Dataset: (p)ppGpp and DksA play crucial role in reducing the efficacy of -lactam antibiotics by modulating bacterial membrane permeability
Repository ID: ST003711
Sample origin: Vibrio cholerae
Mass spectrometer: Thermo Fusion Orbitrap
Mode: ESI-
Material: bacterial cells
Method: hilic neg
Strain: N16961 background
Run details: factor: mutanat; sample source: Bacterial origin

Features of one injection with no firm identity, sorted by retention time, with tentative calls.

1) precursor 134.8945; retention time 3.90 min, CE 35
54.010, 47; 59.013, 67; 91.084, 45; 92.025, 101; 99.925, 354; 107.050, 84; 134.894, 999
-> No confident formula. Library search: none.

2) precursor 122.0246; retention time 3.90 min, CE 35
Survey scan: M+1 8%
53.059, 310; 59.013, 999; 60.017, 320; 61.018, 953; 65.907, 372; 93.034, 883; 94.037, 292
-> Ion formula probably C6H4NO2-. A better scan would help confirm this. Much of the strong signal is not assigned to this ion.

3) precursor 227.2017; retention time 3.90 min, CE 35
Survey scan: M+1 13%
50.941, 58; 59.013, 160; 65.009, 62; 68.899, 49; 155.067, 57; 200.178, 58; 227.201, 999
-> Ion formula C14H27O2-; adduct and structure open.

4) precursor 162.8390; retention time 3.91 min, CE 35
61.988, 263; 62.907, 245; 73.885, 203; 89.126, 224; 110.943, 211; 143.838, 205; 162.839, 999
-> Likely inorganic or metal-containing ion.

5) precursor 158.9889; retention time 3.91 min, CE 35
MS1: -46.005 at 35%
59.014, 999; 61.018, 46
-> Candidate ion formulas, none certain: C3H8ClO3S-, score 0.12. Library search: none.

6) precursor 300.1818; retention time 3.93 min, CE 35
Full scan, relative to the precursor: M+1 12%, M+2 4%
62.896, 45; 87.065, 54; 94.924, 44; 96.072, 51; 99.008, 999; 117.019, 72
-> Fragments: 117.019 C4H5O4-, 99.008 C4H3O3-. Ion formula probably C15H26NO5-.
Structure candidates for C15H27NO5 [M-H]-, most likely first: CCCCCCCC(=O)N(C)CCOC(=O)CCC(=O)O (in silico) (6%); CC(O)N1C(C)(C)CC(OC(=O)CCC(=O)O)CC1(C)C (4%); other (90%)

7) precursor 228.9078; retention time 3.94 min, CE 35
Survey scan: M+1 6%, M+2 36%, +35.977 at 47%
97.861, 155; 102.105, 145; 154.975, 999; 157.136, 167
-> Likely inorganic or metal-containing ion.

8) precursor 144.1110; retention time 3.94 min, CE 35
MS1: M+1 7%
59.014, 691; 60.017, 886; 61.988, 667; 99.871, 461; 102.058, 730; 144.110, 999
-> Ion formula C8H15O2-; adduct and structure open. What was isolated is the M+1 isotope of that ion.

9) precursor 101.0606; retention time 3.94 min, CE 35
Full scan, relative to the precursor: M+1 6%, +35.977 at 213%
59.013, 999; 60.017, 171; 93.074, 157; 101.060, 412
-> Mass differences fit C3H6 to 59.013. Likely formula C5H10O2 ([M-H]-, ion C5H9O2-).

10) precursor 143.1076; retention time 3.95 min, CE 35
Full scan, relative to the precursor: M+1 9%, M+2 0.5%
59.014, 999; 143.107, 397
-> Likely formula C8H16O2 ([M-H]-, ion C8H15O2-).
Structure candidates for C8H16O2 [M-H]-, most likely first: Hexyl acetate, CCCCCCOC(C)=O (25%); other (75%)

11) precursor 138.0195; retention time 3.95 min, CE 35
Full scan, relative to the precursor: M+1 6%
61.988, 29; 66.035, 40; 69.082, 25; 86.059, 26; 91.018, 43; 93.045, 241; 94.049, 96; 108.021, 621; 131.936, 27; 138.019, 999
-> Likely formula C6H5NO3 ([M-H]-, ion C6H4NO3-).

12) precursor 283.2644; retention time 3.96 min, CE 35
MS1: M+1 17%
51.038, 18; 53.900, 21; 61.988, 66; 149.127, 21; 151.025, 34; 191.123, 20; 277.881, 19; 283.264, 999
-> Ion formula probably C18H35O2-.

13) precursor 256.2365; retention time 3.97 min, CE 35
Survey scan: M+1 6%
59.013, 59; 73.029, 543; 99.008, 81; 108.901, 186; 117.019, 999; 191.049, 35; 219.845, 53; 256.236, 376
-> Ion formula C16H31O2-; adduct and structure open. What was isolated is the M+1 isotope of that ion.

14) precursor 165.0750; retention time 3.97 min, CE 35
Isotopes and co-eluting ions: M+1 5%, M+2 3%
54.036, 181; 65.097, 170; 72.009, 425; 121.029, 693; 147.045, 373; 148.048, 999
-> Mass differences fit NH3 to 148.048. Likely formula C9H11NO2 ([M-H]-, ion C9H10NO2-). What was isolated is the M+1 isotope of that ion.

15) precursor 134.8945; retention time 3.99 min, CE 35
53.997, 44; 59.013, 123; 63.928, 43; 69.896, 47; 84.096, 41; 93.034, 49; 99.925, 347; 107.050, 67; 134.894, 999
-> No confident formula. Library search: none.
